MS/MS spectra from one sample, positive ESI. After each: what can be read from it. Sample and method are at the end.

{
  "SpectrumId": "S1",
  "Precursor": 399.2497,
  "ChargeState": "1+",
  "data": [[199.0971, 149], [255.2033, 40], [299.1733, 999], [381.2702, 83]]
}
Ion formula C18H40O7P+; adduct and structure open. A better scan would help confirm this. Much of the strong signal is not assigned to this ion. Retention time: 13.8 min.

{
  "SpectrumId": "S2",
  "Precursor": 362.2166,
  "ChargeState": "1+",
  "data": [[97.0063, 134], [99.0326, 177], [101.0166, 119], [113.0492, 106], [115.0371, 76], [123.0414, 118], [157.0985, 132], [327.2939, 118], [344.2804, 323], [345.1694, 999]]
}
Ion formula C17H32NO7+; adduct and structure open. A better scan would help confirm this. Retention time: 13.7 min.

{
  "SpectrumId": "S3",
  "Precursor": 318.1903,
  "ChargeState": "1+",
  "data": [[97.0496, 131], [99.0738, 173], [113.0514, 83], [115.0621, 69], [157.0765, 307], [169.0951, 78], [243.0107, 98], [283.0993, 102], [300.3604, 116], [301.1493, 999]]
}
Ion formula C15H28NO6+; adduct and structure open. A better scan would help confirm this. Retention time: 13.7 min.

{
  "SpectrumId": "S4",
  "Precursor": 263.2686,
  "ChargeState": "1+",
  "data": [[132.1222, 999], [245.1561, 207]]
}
Best ion formula, uncertain: C14H35N2O2+. A better scan would help confirm this. Much of the strong signal is not assigned to this ion. Retention time: 13.8 min.

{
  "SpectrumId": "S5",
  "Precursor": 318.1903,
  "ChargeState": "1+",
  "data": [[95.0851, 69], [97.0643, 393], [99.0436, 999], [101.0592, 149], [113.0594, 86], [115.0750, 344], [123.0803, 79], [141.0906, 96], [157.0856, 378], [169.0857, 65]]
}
Ion C15H28NO6+, likely [M+NH4]+ of C15H24O6; structure open. Estimated probability 0.87. Retention time: 13.7 min.
Ranked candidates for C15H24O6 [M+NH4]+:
- CC=COC1C(C2COC(C)(C)O2)OC2OC(C)(C)OC21, p=0.11
- other, p=0.89
Peak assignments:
- 95.0851: C7H11+
- 97.0643: C6H9O+
- 99.0436: C5H7O2+
- 101.0592: C5H9O2+
- 113.0594: C6H9O2+
- 115.0750: C6H11O2+
- 123.0803: C8H11O+
- 141.0906: C8H13O2+
- 157.0856: C8H13O3+
- 169.0857: C9H13O3+

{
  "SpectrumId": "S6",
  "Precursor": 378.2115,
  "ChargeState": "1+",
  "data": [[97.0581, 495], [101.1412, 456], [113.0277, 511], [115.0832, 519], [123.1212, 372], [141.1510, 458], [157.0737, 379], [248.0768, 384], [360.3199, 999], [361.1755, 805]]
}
Best ion formula, uncertain: C17H32NO8+. A better scan would help confirm this. Retention time: 13.7 min.

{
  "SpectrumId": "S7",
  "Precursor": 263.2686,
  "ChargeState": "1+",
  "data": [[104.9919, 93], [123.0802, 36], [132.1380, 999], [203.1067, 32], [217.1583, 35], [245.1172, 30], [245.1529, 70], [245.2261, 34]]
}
Best ion formula, uncertain: C14H35N2O2+. Estimated probability 0.74. Retention time: 13.8 min.
Peak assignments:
- 132.1380: C7H18NO+

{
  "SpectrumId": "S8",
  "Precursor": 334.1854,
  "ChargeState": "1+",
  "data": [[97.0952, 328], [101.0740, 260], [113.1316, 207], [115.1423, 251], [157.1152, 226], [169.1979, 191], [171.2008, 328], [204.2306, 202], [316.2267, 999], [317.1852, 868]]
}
Ion formula C15H28NO7+; adduct and structure open. A better scan would help confirm this. Retention time: 13.7 min.

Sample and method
Acquired on: LTQ Velos ETD
Run type: blank
Method: LC-MS/MS lipidomics positive mode
Title: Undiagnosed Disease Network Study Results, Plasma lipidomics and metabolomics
